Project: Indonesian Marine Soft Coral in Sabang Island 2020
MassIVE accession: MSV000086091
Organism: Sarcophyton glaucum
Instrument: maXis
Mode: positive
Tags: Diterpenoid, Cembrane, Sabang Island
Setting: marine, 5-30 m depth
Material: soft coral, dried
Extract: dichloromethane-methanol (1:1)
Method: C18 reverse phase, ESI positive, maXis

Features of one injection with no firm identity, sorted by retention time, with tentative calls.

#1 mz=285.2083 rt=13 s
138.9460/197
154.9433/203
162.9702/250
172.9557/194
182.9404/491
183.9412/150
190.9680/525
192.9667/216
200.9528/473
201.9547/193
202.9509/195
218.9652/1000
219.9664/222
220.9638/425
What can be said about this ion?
Reads as inorganic or metal-containing ion. (p = 0.80)

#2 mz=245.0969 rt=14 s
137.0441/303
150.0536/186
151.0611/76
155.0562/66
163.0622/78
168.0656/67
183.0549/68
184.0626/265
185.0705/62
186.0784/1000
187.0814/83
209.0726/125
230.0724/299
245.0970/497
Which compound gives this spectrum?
By mass alone: 168.0656 C8H10NO3+.

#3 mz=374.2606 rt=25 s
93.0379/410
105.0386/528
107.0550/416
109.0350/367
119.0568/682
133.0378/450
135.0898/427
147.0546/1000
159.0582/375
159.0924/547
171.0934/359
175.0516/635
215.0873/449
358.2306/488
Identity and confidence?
No annotation.

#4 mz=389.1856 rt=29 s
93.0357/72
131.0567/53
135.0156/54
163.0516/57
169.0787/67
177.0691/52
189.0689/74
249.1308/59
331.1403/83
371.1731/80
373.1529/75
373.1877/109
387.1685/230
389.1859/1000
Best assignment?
No confident match or formula.

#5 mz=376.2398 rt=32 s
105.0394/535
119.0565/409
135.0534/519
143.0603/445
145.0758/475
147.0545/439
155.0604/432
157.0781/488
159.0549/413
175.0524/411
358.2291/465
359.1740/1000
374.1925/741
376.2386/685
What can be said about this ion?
Precursor loses H2O to 358.2291. By mass alone: 145.0758 C9H9N2+, 143.0603 C9H7N2+.

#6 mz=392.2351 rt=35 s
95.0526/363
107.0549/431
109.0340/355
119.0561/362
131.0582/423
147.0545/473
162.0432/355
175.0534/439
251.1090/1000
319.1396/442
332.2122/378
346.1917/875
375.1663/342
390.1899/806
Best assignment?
Precursor loses C2H6O to 346.1917, C2H4O2 to 332.2122.

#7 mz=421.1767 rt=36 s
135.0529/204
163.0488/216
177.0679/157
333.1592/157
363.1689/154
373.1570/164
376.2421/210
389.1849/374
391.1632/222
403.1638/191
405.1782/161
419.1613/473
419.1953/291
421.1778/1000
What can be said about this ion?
Main product ions: 403.1638 C24H23N2O4+, 333.1592 C21H21N2O2+. Ion C24H25N2O5+, likely [M+H]+ of C24H24N2O5; structure open.

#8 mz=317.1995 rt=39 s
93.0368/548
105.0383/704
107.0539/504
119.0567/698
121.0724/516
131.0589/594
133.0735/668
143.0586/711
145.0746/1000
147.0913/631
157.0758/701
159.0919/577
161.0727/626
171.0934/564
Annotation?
By mass alone: 147.0913 C9H11N2+.

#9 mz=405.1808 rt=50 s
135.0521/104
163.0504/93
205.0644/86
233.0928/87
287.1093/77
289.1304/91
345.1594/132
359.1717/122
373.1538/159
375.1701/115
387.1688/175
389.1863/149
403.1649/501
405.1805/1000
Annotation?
Precursor loses H2O to 387.1688, CH2O to 375.1701, CH4O to 373.1538, C2H4O2 to 345.1594. Best ion formula, uncertain: C24H25N2O4+. A better scan would help confirm this.

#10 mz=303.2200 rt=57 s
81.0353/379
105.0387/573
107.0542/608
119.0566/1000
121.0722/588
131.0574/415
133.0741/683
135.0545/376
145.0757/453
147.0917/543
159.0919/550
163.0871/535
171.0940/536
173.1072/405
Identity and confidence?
No annotation.

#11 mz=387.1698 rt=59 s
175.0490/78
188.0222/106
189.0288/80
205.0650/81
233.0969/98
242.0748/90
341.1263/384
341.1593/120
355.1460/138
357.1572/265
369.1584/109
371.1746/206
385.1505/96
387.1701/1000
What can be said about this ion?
Reads as metal adduct ion. (p = 0.62)

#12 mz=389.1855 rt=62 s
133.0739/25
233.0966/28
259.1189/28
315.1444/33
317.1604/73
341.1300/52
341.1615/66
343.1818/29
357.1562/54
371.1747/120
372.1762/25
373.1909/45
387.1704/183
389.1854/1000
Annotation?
Precursor loses H2O to 371.1747. Best ion formula, uncertain: C24H25N2O3+. A better scan would help confirm this.

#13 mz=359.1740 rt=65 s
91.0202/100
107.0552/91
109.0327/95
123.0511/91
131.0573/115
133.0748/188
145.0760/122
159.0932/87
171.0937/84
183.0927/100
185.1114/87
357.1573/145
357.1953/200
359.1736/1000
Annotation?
By mass alone: 145.0760 C9H9N2+.

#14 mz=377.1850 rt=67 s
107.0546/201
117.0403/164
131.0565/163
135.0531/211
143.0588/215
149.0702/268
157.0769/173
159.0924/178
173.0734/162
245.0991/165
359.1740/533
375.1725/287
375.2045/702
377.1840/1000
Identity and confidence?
Precursor loses H2O to 359.1740.

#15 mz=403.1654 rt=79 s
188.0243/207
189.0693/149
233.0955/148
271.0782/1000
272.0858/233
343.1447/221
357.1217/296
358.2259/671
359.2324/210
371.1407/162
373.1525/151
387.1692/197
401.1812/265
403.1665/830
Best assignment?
Precursor loses C2H6O to 357.1217, C2H4O2 to 343.1447.

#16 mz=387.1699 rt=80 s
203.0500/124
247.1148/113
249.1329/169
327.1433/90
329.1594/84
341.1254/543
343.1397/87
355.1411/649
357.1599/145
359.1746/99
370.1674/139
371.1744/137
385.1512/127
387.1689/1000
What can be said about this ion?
Precursor loses CO to 359.1746.

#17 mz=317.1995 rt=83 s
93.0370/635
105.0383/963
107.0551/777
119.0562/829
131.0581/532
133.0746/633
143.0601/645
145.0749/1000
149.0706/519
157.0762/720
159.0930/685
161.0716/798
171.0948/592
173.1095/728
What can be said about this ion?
By mass alone: 143.0601 C9H7N2+.

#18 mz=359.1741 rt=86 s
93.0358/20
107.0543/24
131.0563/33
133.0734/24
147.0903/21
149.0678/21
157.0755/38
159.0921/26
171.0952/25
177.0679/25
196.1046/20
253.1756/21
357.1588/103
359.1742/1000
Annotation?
Unknown.

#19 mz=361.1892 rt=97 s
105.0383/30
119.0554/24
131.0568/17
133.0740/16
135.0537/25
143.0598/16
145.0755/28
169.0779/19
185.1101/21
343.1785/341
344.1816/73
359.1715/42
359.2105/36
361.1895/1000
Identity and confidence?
Precursor loses H2O to 343.1785. Main product ions: 343.1785 C21H24N2NaO+, 145.0755 C9H9N2+. Best ion formula, uncertain: C21H26N2NaO2+. (p = 0.51)

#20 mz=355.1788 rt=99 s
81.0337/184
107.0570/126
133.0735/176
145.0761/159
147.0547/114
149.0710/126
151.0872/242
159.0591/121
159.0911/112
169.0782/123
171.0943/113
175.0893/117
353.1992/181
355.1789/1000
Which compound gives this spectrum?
By mass alone: 145.0761 C9H9N2+, 81.0337 C5H5O+.

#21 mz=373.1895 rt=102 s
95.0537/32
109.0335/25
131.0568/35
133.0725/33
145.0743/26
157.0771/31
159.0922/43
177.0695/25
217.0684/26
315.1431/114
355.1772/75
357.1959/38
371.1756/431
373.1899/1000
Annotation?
Precursor loses H2O to 355.1772.

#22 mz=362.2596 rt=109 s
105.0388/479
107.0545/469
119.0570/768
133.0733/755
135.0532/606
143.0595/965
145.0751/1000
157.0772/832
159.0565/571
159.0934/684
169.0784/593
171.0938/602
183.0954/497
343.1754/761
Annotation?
Unassigned.

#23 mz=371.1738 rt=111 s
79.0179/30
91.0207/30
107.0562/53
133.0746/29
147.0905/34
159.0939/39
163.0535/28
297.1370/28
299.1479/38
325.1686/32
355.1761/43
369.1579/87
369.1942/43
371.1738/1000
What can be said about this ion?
Precursor loses CH2O2 to 325.1686. By mass alone: 79.0179 C5H3O+.

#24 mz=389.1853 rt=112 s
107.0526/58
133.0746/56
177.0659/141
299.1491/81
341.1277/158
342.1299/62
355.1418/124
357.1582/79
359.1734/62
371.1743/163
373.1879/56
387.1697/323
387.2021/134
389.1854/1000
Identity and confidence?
Precursor loses H2O to 371.1743, CH2O to 359.1734, CH4O to 357.1582.

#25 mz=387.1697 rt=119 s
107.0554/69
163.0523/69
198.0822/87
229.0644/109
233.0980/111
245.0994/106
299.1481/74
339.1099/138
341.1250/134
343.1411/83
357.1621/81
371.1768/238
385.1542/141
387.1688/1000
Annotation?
No confident match or formula.

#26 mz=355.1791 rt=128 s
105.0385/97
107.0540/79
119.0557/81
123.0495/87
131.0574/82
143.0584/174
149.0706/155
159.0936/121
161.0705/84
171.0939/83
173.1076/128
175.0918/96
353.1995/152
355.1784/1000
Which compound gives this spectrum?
By mass alone: 173.1076 C11H13N2+, 161.0705 C9H9N2O+.

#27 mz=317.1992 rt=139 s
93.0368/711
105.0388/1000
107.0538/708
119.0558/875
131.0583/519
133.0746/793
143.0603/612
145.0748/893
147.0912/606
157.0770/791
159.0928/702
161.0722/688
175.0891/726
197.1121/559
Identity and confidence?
By mass alone: 147.0912 C9H11N2+, 143.0603 C9H7N2+.

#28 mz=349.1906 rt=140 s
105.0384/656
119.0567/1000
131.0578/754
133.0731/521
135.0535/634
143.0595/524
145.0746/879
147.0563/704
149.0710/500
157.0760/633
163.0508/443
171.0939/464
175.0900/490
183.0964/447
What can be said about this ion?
Not annotated.

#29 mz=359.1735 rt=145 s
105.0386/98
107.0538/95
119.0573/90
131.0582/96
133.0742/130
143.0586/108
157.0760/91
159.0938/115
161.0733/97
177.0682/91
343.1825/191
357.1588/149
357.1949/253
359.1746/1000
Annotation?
Unknown.
